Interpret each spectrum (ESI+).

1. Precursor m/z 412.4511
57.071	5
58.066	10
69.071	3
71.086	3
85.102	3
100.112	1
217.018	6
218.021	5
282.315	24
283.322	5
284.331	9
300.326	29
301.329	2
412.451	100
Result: C27H58NO+; most likely C27H58NO as [M]+. No structure assigned. Retention 1038 s.

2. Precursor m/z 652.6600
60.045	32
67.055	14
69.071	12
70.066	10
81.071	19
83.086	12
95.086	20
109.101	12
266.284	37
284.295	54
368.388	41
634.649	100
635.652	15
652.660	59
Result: Likely the lipid Cer 42:0;O2 (C42H85NO3, [M+H]+). Retention 1038 s.

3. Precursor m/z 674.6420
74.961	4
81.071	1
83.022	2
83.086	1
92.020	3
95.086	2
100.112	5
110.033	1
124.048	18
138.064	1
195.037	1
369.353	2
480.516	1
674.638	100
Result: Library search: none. Formula: undetermined. Fragments with one fitting formula: 100.112 C6H14N+, 95.086 C7H11+. Retention 1038 s.

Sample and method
Organism: Homo sapiens
Mass spectrometer: Q-Exactive MS
Study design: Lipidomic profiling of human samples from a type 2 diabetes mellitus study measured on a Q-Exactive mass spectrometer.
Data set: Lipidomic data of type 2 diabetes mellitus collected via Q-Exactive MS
